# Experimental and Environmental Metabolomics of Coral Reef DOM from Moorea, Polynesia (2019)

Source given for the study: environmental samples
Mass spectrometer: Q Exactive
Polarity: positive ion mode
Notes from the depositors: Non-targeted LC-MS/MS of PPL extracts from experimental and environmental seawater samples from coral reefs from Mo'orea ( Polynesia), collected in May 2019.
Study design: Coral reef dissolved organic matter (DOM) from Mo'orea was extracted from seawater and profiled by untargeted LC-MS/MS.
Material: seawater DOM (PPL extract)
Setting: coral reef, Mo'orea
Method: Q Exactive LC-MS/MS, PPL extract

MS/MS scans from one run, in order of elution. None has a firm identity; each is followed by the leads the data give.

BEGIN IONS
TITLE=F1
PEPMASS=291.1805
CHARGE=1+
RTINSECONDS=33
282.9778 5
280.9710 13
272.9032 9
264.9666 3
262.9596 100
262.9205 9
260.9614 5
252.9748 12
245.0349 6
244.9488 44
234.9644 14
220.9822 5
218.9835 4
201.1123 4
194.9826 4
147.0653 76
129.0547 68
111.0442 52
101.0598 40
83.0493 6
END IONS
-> Ion C14H27O6+, likely [M+H]+ of C14H26O6; structure open. Likely class: Fatty Acyls.
Peaks: 201.1123 = C10H17O4+ loss of C4H10O2; 111.0442 = C6H7O2+ loss of C8H20O4; 101.0598 = C5H9O2+ loss of C9H18O4; 83.0493 = C5H7O+

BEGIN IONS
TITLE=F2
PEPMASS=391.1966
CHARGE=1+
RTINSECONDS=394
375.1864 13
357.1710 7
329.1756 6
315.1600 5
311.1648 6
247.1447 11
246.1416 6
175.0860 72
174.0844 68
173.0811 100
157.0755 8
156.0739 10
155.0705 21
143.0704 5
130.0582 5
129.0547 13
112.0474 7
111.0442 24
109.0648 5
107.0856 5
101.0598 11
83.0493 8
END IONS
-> Ion C18H31O9+, likely [M+H]+ of C18H30O9; structure open. Some main peaks are unassigned, so the spectrum may be mixed.

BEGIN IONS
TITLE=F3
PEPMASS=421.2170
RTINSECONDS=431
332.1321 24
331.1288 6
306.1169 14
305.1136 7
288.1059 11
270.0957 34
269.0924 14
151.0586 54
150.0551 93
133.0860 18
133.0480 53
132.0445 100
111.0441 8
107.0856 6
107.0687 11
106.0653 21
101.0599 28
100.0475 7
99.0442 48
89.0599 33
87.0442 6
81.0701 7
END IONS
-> Low-mass fragments fit 133.0860 C6H13O3+, 111.0441 C6H7O2+, 107.0856 C8H11+, 106.0653 C7H8N+, 101.0599 C5H9O2+, 99.0442 C5H7O2+, 89.0599 C4H9O2+, 87.0442 C4H7O2+, 81.0701 C6H9+.

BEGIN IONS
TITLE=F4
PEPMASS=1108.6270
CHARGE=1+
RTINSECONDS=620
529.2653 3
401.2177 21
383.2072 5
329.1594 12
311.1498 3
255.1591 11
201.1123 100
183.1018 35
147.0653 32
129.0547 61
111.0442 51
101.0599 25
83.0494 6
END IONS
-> Ion formula probably C54H94NO22+.
Peaks: 401.2177 = C20H33O8+; 383.2072 = C20H31O7+; 329.1594 = C16H25O7+; 255.1591 = C14H23O4+; 201.1123 = C10H17O4+; 183.1018 = C10H15O3+; 111.0442 = C6H7O2+; 101.0599 = C5H9O2+; 83.0494 = C5H7O+

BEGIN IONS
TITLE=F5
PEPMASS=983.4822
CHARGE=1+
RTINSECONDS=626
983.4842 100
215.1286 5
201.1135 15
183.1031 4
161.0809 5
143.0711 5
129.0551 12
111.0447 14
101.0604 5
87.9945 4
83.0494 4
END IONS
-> Ion formula probably C47H76NaO20+. This ion alone may not settle the call.
Peaks: 983.4842 = precursor; 215.1286 = C11H19O4+; 161.0809 = C7H13O4+; 143.0711 = C7H11O3+; 111.0447 = C6H7O2+; 101.0604 = C5H9O2+; 83.0494 = C5H7O+
